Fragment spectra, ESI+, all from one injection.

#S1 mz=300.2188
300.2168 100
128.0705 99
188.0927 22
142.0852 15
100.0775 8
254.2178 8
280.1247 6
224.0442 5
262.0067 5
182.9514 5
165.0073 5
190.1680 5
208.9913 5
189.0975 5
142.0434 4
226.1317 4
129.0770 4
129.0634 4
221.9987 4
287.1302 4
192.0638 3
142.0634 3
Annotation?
Best ion formula, uncertain: C16H30NO4+. A better scan would help confirm this. Estimated probability 0.61. Retention time: 5.6 min.
Peak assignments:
- 300.2168 C16H30NO4+ precursor
- 188.0927 C8H14NO4+
- 128.0705 C6H10NO2+

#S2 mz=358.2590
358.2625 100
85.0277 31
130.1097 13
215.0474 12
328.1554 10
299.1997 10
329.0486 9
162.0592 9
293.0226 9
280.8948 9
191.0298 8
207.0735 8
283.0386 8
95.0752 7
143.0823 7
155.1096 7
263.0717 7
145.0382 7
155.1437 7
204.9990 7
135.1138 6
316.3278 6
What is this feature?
Best ion formula, uncertain: C19H36NO5+. A better scan would help confirm this. Retention time: 5.8 min.

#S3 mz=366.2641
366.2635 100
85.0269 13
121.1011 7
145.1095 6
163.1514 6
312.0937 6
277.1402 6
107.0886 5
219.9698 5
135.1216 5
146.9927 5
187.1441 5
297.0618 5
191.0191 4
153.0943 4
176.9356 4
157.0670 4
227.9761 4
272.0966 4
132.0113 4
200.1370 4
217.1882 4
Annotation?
Best ion formula, uncertain: C21H36NO4+. Retention time: 6.5 min.

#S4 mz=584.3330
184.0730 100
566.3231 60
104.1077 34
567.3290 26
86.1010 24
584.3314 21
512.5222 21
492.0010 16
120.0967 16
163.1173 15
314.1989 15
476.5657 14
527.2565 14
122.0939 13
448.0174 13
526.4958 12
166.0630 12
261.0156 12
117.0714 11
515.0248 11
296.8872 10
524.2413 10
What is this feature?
Likely formula C30H50NO8P ([M+H]+, ion C30H51NO8P+). A better scan would help confirm this. Estimated probability 0.84. Retention time: 6.7 min.
Peak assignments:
- 584.3314 C30H51NO8P+ precursor
- 566.3231 C30H49NO7P+ (loss of H2O)
- 314.1989 C16H28NO5+
- 261.0156 C9H10O7P+
- 184.0730 C5H15NO4P+
- 166.0630 C5H13NO3P+
- 117.0714 C9H9+
- 104.1077 C5H14NO+

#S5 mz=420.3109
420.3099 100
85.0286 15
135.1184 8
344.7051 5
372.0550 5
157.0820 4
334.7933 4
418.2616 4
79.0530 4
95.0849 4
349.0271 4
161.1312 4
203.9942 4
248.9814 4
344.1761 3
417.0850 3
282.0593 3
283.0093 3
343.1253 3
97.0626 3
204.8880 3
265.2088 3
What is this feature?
Best ion formula, uncertain: C25H42NO4+. Retention time: 7.5 min.

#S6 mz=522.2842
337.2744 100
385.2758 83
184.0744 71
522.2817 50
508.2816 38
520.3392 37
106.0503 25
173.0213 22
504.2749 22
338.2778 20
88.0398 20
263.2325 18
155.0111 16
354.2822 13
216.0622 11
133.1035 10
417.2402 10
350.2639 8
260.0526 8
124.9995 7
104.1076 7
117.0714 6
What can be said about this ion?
Tentatively the lipid LPS 18:2 (C24H44NO9P, [M+H]+). Estimated probability 0.69. Retention time: 7.9 min.
Peak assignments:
- 522.2817 C24H45NO9P+ precursor
- 504.2749 C24H43NO8P+ (loss of H2O)
- 417.2402 C21H38O6P+
- 337.2744 C21H37O3+
- 216.0622 C5H15NO6P+
- 184.0744 C5H15NO4P+
- 173.0213 C3H10O6P+
- 155.0111 C3H8O5P+
- 124.9995 C2H6O4P+
- 117.0714 C9H9+
- 106.0503 C3H8NO3+
- 104.1076 C5H14NO+
- 88.0398 C3H6NO2+

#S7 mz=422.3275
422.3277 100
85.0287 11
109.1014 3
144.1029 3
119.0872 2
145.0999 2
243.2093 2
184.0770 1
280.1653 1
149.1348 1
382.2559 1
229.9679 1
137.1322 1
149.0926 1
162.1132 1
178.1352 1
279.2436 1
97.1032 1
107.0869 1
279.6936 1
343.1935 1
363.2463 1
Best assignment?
Best ion formula, uncertain: C25H44NO4+. Estimated probability 0.78. Retention time: 8.0 min.
Peak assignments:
- 422.3277 C25H44NO4+ precursor
- 184.0770 C12H10NO+
- 162.1132 C7H16NO3+
- 144.1029 C7H14NO2+
- 137.1322 C10H17+
- 119.0872 C9H11+
- 109.1014 C8H13+
- 107.0869 C8H11+
- 85.0287 C4H5O2+

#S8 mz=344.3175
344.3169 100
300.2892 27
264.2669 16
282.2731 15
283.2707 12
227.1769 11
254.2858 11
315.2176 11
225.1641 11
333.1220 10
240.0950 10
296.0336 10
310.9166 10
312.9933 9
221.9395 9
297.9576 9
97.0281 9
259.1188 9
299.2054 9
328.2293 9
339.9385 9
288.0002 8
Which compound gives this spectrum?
Best ion formula, uncertain: C20H42NO3+. Retention time: 8.1 min.

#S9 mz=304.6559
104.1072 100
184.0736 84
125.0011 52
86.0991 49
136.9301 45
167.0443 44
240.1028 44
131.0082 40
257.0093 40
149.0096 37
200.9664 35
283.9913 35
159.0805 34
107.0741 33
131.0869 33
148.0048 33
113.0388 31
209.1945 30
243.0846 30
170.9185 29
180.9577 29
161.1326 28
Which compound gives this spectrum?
Fragments with one fitting formula: 104.1072 C5H14NO+. Possible markers: 104.1072 (choline). Retention time: 8.2 min.

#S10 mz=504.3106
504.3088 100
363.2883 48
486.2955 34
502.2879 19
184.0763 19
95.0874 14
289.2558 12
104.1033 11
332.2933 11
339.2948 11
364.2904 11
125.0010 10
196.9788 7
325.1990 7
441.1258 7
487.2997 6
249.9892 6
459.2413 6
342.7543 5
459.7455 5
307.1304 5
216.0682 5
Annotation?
Ion formula C25H47NO7P+; adduct and structure open. Retention time: 8.2 min.

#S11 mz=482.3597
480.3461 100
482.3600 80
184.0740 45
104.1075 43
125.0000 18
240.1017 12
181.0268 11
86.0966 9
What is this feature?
Ion formula C24H53NO6P+; adduct and structure open. Estimated probability 1.00. Retention time: 8.5 min.
Peak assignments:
- 482.3600 C24H53NO6P+ precursor
- 184.0740 C5H15NO4P+
- 181.0268 C5H10O5P+
- 125.0000 C2H6O4P+
- 104.1075 C5H14NO+
- 86.0966 C5H12N+

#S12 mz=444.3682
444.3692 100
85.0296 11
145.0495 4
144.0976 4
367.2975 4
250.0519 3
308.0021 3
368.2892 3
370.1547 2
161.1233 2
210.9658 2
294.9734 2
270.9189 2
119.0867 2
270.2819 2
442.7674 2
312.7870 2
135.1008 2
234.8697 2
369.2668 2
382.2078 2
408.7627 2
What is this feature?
Tentatively the lipid CAR 18:0;O (C25H49NO5, [M+H]+). Retention time: 8.5 min.

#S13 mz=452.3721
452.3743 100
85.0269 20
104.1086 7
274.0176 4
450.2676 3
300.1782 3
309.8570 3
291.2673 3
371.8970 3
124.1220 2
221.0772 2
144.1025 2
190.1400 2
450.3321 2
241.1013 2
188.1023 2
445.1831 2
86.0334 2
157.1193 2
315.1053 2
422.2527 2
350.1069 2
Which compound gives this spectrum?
Best ion formula, uncertain: C27H50NO4+. Retention time: 9.1 min.

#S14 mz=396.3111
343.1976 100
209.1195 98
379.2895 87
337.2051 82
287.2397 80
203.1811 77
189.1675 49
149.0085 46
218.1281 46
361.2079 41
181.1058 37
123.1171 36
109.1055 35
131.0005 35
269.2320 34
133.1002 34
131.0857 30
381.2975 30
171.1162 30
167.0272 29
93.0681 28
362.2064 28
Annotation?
Best ion formula, uncertain: C23H42NO4+. Much of the strong signal is not assigned to this ion. Retention time: 9.6 min.

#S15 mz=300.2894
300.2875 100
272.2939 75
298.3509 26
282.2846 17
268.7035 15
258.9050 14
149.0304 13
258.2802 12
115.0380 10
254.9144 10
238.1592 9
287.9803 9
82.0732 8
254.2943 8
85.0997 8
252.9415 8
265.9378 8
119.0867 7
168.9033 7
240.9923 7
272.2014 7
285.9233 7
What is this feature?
Mass differences fit CO to 272.2939, C2H2O to 258.2802. Retention time: 9.8 min.

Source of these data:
Organism or sample type: Mus musculus
Mass spectrometer: maXis
Treatment: poly I:C, Streptococcus
Material: placenta
Study: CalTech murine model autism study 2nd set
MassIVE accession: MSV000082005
